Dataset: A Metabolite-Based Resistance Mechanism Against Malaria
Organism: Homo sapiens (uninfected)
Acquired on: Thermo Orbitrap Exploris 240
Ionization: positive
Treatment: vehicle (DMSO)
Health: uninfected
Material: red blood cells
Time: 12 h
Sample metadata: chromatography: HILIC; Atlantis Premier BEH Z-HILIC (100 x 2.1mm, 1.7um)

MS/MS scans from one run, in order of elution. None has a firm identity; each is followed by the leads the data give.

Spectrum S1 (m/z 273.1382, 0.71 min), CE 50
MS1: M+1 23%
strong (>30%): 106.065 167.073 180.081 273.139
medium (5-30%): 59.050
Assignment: Likely formula C19H16N2 ([M+H]+, ion C19H17N2+).
Chance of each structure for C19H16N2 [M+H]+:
9-(2-pyridin-2-ylethyl)carbazole, c1ccc(CCn2c3ccccc3c3ccccc32)nc1: 0.30
9-(2-pyridin-4-ylethyl)carbazole, c1ccc2c(c1)c1ccccc1n2CCc1ccncc1: 0.18
3-(carbazol-9-ylmethyl)aniline, Nc1cccc(Cn2c3ccccc3c3ccccc32)c1: 0.05
other: 0.47
Peaks:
273.139 = C19H17N2+ precursor
180.081 = C13H10N+
167.073 = C12H9N+•
106.065 = C7H8N+

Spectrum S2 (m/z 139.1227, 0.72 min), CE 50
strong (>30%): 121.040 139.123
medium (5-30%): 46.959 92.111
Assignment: Ion formula probably C8H15N2+. The spectrum may be mixed.

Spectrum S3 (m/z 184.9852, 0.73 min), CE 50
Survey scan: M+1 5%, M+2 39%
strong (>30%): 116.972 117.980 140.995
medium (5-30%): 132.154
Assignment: Likely inorganic or metal-containing ion.

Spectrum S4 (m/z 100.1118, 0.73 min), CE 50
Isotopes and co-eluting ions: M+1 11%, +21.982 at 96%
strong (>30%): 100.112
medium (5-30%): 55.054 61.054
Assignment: Composition C6H14N+; not identified further. This scan alone may not settle the call.
Peaks:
100.112 = C6H14N+ precursor
55.054 = C4H7+

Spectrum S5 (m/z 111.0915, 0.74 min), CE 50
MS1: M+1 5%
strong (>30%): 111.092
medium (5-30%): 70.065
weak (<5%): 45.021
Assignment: Composition C6H11N2+; not identified further. This scan alone may not settle the call.
Peaks:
111.092 = C6H11N2+ precursor
70.065 = C4H8N+

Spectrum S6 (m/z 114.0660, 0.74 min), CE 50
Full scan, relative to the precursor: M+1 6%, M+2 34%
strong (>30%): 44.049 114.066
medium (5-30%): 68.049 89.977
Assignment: Likely formula C4H7N3O ([M+H]+, ion C4H8N3O+).
Chance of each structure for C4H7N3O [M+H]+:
Creatinine, CN1CC(=O)NC1=N: 0.37
other: 0.63
Peaks:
114.066 = C4H8N3O+ precursor
44.049 = C2H6N+

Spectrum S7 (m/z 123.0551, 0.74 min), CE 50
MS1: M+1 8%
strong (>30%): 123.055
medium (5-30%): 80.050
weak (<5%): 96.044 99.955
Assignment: [M+H]+ of C6H6N2O; best candidate, uncertain: Nicotinamide, NC(=O)c1cccnc1.
Chance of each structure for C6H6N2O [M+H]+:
Nicotinamide, NC(=O)c1cccnc1: 0.60
Isonicotinamide, NC(=O)c1ccncc1: 0.17
other: 0.23
Peaks:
123.055 = C6H7N2O+ precursor
96.044 = C5H6NO+
80.050 = C5H6N+

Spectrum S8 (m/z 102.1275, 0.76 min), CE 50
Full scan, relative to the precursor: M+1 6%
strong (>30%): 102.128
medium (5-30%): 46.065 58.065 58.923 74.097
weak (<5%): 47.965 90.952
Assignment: [M+H]+ of C6H15N; a weak lead is Triethylamine, CCN(CC)CC or something close to it.
Chance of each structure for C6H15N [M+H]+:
Triethylamine, CCN(CC)CC: 0.46
other: 0.54
Peaks:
102.128 = C6H16N+ precursor
74.097 = C4H12N+
58.065 = C3H8N+
46.065 = C2H8N+

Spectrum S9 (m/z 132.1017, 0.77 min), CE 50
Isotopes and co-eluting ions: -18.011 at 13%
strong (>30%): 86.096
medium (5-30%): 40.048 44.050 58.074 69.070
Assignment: Likely formula C6H13NO2 ([M+H]+, ion C6H14NO2+).
Chance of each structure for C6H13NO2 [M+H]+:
Leucine, CC(C)CC(N)C(=O)O: 0.34
Isoleucine, CCC(C)C(N)C(=O)O: 0.08
other: 0.58
Peaks:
86.096 = C5H12N+
69.070 = C5H9+
44.050 = C2H6N+

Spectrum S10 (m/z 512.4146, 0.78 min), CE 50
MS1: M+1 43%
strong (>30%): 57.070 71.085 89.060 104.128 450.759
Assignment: [M+NH4]+ of C26H54O8; a weak lead is Dodecylheptaglycol, CCCCCCCCCCCCOCCOCCOCCOCCOCCOCCOCCO or something close to it. Likely class: Organooxygen compounds.
Chance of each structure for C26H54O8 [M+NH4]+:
Dodecylheptaglycol, CCCCCCCCCCCCOCCOCCOCCOCCOCCOCCOCCO: 0.37
CCCCCCCCOCCOCCOCCOCCOCCOCCOCCOCCCC: 0.04
other: 0.59
Peaks:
89.060 = C4H9O2+
71.085 = C5H11+
57.070 = C4H9+

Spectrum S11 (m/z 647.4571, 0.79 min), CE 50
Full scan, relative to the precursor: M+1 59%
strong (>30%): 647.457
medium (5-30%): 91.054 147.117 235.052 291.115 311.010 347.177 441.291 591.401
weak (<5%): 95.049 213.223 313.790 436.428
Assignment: [M+H]+ of C42H63O3P; best candidate, uncertain: Irgafos 168, CC(C)(C)c1ccc(OP(Oc2ccc(C(C)(C)C)cc2C(C)(C)C)Oc2ccc(C(C)(C)C)cc2C(C)(C)C)c(C(C)(C)C)c1.
Chance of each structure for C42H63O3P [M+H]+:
Irgafos 168, CC(C)(C)c1ccc(OP(Oc2ccc(C(C)(C)C)cc2C(C)(C)C)Oc2ccc(C(C)(C)C)cc2C(C)(C)C)c(C(C)(C)C)c1: 0.59
tris(3,5-ditert-butylphenyl) phosphite, CC(C)(C)c1cc(OP(Oc2cc(C(C)(C)C)cc(C(C)(C)C)c2)Oc2cc(C(C)(C)C)cc(C(C)(C)C)c2)cc(C(C)(C)C)c1: 0.04
other: 0.37
Peaks:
647.457 = C42H64O3P+ precursor
347.177 = C20H28O3P+
291.115 = C16H20O3P+
235.052 = C12H12O3P+
147.117 = C11H15+
91.054 = C7H7+

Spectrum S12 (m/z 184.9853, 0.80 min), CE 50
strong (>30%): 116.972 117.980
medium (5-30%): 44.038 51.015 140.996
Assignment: Likely inorganic or metal-containing ion. This scan alone may not settle the call.

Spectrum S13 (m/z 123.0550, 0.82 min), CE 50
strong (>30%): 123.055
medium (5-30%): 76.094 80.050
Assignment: Likely formula C6H6N2O ([M+H]+, ion C6H7N2O+). This scan alone may not settle the call.
Chance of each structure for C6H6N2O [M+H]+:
Nicotinamide, NC(=O)c1cccnc1: 0.39
Isonicotinamide, NC(=O)c1ccncc1: 0.09
4H-pyrrolo[1,2-e][1,2,5]oxadiazine, C1=NOc2cccn2C1: 0.05
other: 0.47
Peaks:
123.055 = C6H7N2O+ precursor
80.050 = C5H6N+

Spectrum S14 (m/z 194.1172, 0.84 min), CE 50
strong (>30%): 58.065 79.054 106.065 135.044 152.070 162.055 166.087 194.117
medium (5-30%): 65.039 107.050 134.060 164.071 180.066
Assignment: Neutral losses: C2H4 to 166.087, C3H6 to 152.070, C3H9N to 135.044. Small ions: 166.087 C9H12NO2+, 152.070 C8H10NO2+, 106.065 C7H8N+, 79.054 C6H7+, 65.039 C5H5+, 58.065 C3H8N+. The spectrum may be mixed.

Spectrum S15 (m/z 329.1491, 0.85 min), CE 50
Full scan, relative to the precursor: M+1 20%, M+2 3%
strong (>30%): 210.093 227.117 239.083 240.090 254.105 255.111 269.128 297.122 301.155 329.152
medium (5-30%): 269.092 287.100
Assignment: Likely formula C18H20N2O4 ([M+H]+, ion C18H21N2O4+).
Chance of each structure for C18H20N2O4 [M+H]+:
C=CC1=C(C)C(=O)NC1=Cc1[nH]c(C=O)c(CCC(=O)OC)c1C: 0.13
CCC1=C2CCc3c([nH]c(C=O)c3CCC(=O)OC)C=C2NC1=O: 0.06
C=CC1=C(C)C(=Cc2[nH]c(C=O)c(CCC(=O)OC)c2C)NC1=O: 0.05
other: 0.76
Peaks:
329.152 = C18H21N2O4+ precursor
301.155 = C17H21N2O3+
297.122 = C17H17N2O3+
269.128 = C16H17N2O2+
269.092 = C15H13N2O3+
254.105 = C15H14N2O2+•
240.090 = C14H12N2O2+•
227.117 = C14H15N2O+

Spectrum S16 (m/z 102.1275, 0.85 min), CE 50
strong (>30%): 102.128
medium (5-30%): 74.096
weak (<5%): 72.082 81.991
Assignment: Likely formula C6H15N ([M+H]+, ion C6H16N+). Likely class: Organonitrogen compounds.
Chance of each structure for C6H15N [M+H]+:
Triethylamine, CCN(CC)CC: 0.50
hexylamine, CCCCCCN: 0.12
other: 0.38
Peaks:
102.128 = C6H16N+ precursor
74.096 = C4H12N+
72.082 = C4H10N+

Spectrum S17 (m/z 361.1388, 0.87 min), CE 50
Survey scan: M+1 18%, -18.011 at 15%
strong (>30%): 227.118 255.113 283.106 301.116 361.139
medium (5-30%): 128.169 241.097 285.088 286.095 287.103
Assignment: Likely formula C18H20N2O6 ([M+H]+, ion C18H21N2O6+).
Peaks:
361.139 = C18H21N2O6+ precursor
286.095 = C15H14N2O4+•
283.106 = C13H17NO6+•
255.113 = C15H15N2O2+
241.097 = C14H13N2O2+
227.118 = C14H15N2O+

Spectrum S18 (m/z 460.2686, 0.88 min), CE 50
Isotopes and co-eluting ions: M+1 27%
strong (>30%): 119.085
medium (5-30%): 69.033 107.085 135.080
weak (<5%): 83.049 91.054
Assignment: Ion formula probably C26H38NO6+. This scan alone may not settle the call.
Peaks:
135.080 = C9H11O+
119.085 = C9H11+
107.085 = C8H11+
91.054 = C7H7+
69.033 = C4H5O+

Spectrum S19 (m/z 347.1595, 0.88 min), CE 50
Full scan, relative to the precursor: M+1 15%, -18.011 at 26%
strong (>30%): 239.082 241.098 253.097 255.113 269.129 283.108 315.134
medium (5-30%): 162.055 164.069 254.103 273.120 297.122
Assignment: Ion formula probably C18H23N2O5+.
Peaks:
315.134 = C17H19N2O4+
297.122 = C17H17N2O3+
283.108 = C16H15N2O3+
269.129 = C16H17N2O2+
255.113 = C15H15N2O2+
253.097 = C15H13N2O2+
241.098 = C14H13N2O2+
162.055 = C9H8NO2+

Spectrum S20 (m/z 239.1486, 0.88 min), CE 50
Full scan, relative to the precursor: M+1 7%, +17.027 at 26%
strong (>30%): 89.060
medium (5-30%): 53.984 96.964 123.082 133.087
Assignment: [M+H]+ of C10H22O6; best candidate, uncertain: pentaethylene glycol, OCCOCCOCCOCCOCCO.
Chance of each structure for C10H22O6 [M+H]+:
pentaethylene glycol, OCCOCCOCCOCCOCCO: 0.64
other: 0.36
Peaks:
133.087 = C6H13O3+
89.060 = C4H9O2+

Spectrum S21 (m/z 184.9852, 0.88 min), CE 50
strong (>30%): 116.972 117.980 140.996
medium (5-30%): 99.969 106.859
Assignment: Likely inorganic or metal-containing ion.

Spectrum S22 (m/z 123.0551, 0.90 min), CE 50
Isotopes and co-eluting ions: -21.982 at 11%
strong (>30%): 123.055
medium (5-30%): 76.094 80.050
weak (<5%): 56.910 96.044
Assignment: [M+H]+ of C6H6N2O; a weak lead is Isonicotinamide, NC(=O)c1ccncc1 or something close to it.
Chance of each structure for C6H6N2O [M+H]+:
Nicotinamide, NC(=O)c1cccnc1: 0.30
Isonicotinamide, NC(=O)c1ccncc1: 0.30
other: 0.40
Peaks:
123.055 = C6H7N2O+ precursor
96.044 = C5H6NO+
80.050 = C5H6N+

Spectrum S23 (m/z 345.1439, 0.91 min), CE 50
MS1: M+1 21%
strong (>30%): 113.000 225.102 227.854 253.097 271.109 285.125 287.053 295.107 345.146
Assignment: Likely formula C18H20N2O5 ([M+H]+, ion C18H21N2O5+).

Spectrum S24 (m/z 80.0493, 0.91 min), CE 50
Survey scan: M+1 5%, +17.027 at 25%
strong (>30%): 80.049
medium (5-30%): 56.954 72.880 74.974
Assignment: Ion formula probably C5H6N+.

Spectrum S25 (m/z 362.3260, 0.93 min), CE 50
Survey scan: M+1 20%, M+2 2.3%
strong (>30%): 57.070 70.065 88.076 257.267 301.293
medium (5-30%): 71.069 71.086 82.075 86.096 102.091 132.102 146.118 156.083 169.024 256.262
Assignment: Likely formula C20H44NO4 ([M]+, ion C20H44NO4+).
